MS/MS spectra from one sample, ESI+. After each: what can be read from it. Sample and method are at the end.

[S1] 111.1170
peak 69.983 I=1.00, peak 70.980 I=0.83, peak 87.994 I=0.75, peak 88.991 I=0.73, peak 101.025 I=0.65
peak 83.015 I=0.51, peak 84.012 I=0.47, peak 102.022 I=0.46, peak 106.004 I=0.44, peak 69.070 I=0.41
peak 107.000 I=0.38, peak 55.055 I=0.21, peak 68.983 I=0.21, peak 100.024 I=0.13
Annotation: Precursor loses C3H6 to 69.070. By mass alone: 69.070 C5H9+, 55.055 C4H7+. The spectrum may be mixed. It comes off at 3.8 min. CE 40.

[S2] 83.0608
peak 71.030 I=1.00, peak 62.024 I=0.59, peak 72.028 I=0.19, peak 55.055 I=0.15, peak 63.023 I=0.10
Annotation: By mass alone: 55.055 C4H7+. The spectrum may be mixed. It comes off at 3.8 min. CE 40.

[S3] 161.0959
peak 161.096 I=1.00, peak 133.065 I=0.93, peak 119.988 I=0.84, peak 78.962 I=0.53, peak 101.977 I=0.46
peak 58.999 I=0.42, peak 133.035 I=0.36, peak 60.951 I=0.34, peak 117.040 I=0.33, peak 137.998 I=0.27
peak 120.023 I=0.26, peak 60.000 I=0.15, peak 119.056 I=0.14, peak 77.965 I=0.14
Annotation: Tentative composition C11H13O+. Some main peaks are unassigned, so the spectrum may be mixed. It comes off at 3.8 min. CE 40.

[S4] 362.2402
peak 362.240 I=1.00 = C18H33N3NaO3+ precursor, peak 70.065 I=0.03 = C4H8N+, peak 86.096 I=0.02 = C5H12N+, peak 110.072 I=0.01 = C5H8N3+, peak 120.082 I=0.01
Annotation: [M+Na]+ of C18H33N3O3, probably O=C1CCCCCNC(=O)CCCCCNC(=O)CCCCCN1. Likely class: Lactams. This ion alone may not settle the call. It comes off at 3.8 min. CE 40.

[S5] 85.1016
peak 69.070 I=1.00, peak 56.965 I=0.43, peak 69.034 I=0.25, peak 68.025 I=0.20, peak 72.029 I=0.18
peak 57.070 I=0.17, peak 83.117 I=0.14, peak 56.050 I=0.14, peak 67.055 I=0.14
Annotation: By mass alone: 69.070 C5H9+, 57.070 C4H9+. The spectrum may be mixed. It comes off at 3.8 min. CE 40.

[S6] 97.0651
peak 97.065 I=1.00 = C6H9O+ precursor, peak 56.965 I=0.34, peak 79.055 I=0.18 = C6H7+, peak 56.943 I=0.12, peak 55.055 I=0.11 = C4H7+
peak 69.070 I=0.10 = C5H9+, peak 55.019 I=0.07 = C3H3O+, peak 69.034 I=0.04 = C4H5O+, peak 89.115 I=0.04
Annotation: Tentative composition C6H9O+. It comes off at 3.8 min. CE 40.
Candidates for C6H8O [M+H]+, with the chance of each: 2-cyclohexen-1-one, O=C1C=CCCC1 36%; none of these 64%

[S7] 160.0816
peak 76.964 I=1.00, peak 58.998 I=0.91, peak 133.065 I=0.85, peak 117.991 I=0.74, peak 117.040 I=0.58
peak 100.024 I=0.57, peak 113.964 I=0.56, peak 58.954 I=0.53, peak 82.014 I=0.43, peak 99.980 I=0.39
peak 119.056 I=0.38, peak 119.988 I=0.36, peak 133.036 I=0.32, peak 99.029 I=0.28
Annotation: Reads as magnesium adduct ion (MgC5H14NO3+). The spectrum may be mixed. It comes off at 3.8 min. CE 40.

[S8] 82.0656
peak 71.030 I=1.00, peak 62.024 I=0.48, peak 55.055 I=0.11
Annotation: By mass alone: 55.055 C4H7+. The spectrum may be mixed. It comes off at 3.8 min. CE 40.

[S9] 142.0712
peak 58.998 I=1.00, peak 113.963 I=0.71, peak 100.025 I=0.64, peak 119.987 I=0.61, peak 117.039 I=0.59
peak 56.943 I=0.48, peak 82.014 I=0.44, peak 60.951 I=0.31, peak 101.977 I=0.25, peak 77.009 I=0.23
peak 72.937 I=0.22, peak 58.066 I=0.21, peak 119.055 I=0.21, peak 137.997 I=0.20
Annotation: Precursor loses C3H6 to 100.025. It comes off at 3.8 min. CE 40.

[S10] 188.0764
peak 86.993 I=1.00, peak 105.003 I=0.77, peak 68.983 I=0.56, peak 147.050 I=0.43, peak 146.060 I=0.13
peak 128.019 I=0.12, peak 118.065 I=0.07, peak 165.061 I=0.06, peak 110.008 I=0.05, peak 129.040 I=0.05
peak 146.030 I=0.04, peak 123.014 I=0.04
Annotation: No annotation. It comes off at 3.8 min. CE 40.

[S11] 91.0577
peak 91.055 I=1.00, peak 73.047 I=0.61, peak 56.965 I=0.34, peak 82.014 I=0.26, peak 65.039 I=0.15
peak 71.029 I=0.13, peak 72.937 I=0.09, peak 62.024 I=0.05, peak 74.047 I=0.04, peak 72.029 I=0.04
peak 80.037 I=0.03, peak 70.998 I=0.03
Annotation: Precursor loses H2O to 73.047. The spectrum may be mixed. It comes off at 3.8 min. CE 40.

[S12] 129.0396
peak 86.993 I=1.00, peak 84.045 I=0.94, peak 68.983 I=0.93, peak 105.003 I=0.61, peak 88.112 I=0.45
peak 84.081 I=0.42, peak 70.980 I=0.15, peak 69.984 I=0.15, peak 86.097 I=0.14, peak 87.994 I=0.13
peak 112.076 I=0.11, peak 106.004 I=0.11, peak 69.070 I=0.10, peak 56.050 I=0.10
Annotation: Reads as magnesium adduct ion (MgC4H9O3+). The spectrum may be mixed. It comes off at 3.8 min. CE 40.

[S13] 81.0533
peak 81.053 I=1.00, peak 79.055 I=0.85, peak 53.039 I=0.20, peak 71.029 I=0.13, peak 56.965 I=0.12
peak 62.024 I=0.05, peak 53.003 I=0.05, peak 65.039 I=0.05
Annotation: Not annotated. The spectrum may be mixed. It comes off at 3.8 min. CE 40.

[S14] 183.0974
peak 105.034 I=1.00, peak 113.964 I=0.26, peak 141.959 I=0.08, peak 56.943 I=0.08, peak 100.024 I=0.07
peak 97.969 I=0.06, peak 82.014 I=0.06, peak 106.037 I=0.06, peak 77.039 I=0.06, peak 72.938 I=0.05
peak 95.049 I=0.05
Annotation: Not annotated. The spectrum may be mixed. It comes off at 3.8 min. CE 40.

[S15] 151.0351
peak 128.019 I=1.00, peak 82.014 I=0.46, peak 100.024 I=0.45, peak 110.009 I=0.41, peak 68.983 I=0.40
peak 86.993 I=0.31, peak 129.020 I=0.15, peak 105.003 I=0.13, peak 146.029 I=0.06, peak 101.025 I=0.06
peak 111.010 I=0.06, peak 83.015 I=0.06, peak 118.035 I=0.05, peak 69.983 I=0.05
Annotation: Reads as magnesium adduct ion (MgC5H7N2O2+). It comes off at 3.8 min. CE 40.

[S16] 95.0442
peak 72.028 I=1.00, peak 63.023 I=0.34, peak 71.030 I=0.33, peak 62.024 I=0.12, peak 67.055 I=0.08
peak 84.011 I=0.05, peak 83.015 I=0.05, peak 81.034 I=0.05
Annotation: Unassigned. The spectrum may be mixed. It comes off at 3.8 min. CE 40.

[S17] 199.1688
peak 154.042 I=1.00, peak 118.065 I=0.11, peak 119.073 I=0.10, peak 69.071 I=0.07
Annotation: Tentative composition C12H23O2+. This spectrum alone may not be enough to confirm it. Some main peaks are unassigned, so the spectrum may be mixed. It comes off at 3.8 min. CE 40.

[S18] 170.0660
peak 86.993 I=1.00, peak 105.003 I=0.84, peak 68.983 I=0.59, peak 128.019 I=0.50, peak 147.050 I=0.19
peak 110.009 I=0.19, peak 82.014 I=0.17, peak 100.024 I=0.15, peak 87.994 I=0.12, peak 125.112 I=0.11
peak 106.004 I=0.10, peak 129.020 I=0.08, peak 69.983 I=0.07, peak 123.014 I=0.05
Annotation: Reads as magnesium adduct ion (MgC6H12NO3+). It comes off at 3.8 min. CE 40.

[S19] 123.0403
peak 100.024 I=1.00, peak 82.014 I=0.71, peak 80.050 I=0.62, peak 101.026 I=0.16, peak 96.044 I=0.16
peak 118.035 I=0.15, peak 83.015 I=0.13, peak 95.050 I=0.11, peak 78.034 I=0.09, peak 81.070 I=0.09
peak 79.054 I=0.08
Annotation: Reads as magnesium adduct ion (MgC4H7N2O+). It comes off at 3.8 min. CE 40.

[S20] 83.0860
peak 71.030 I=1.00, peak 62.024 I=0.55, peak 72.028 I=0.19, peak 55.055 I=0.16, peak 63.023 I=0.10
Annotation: By mass alone: 55.055 C4H7+. The spectrum may be mixed. It comes off at 3.8 min. CE 40.

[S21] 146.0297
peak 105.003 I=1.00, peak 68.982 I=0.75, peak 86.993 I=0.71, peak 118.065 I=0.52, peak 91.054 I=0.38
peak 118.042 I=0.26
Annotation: Reads as magnesium adduct ion (MgC3H8NO4+). It comes off at 3.8 min. CE 40.

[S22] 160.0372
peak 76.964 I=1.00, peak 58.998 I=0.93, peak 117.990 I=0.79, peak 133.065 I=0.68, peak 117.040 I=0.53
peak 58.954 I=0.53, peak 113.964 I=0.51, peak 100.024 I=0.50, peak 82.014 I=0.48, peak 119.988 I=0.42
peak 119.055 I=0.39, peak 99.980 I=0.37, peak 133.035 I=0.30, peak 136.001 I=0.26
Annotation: Precursor loses C3H6 to 117.990. The spectrum may be mixed. It comes off at 3.8 min. CE 40.

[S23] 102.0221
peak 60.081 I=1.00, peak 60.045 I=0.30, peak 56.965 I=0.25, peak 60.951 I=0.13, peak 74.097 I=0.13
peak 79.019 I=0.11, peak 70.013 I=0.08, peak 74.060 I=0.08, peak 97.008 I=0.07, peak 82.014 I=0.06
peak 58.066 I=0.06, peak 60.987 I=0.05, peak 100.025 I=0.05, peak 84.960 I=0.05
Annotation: No confident match or formula. The spectrum may be mixed. It comes off at 3.8 min. CE 40.

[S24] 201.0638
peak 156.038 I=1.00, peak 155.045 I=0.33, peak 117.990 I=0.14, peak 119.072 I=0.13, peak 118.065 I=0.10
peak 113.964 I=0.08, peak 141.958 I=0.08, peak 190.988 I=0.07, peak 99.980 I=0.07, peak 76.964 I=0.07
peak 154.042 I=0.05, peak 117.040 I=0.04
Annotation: By mass alone: 155.045 C6H7N2O3+, 118.065 C8H8N+. It comes off at 3.8 min. CE 40.

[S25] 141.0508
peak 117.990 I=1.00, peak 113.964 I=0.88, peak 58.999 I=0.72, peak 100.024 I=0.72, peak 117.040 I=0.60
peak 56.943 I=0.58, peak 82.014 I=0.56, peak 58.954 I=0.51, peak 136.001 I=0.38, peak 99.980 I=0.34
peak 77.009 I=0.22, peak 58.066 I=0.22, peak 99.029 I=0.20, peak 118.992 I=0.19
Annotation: Reads as magnesium adduct ion (MgC4H9N2O2+). The spectrum may be mixed. It comes off at 3.8 min. CE 40.

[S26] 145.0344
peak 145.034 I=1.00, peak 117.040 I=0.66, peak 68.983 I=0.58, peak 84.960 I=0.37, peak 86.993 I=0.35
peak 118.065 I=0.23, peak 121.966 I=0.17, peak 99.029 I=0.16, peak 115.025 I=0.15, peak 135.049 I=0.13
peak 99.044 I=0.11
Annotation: Reads as magnesium adduct ion (MgC4H9O4+). The spectrum may be mixed. It comes off at 3.8 min. CE 40.

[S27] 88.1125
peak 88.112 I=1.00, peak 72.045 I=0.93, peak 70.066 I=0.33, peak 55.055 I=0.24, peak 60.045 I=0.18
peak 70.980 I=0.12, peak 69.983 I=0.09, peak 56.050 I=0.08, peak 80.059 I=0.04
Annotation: Not annotated. The spectrum may be mixed. It comes off at 3.8 min. CE 40.

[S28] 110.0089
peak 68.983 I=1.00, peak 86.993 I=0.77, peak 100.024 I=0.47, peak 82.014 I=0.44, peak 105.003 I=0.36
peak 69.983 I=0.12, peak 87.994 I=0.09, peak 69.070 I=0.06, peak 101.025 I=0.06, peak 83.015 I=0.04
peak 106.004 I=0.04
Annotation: Reads as magnesium adduct ion (MgC3H4NO2+). It comes off at 3.8 min. CE 40.

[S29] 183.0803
peak 105.034 I=1.00 = C7H5O+ benzoyl, peak 113.964 I=0.28, peak 183.080 I=0.22 = C13H11O+ precursor, peak 141.959 I=0.08, peak 100.024 I=0.07
peak 56.943 I=0.07, peak 77.039 I=0.06 = C6H5+ phenyl, peak 97.969 I=0.06, peak 95.049 I=0.06 = C6H7O+, peak 82.014 I=0.06
peak 106.037 I=0.05
Annotation: [M+H]+ of C13H10O, probably Benzophenone, O=C(c1ccccc1)c1ccccc1. The spectrum may be mixed. It comes off at 3.8 min. CE 40.
Candidates for C13H10O [M+H]+, with the chance of each: Benzophenone, O=C(c1ccccc1)c1ccccc1 81%; none of these 19%

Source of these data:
Organism: Homo sapiens
Mass spectrometer: Thermo Orbitrap Exploris 120
Run details: material: whole blood; method: positive ion mode, C18; chromatography: Reversed phase; ACQUITY UPLC BEH C18 (100 x 2.1mm,1.7um)
Study: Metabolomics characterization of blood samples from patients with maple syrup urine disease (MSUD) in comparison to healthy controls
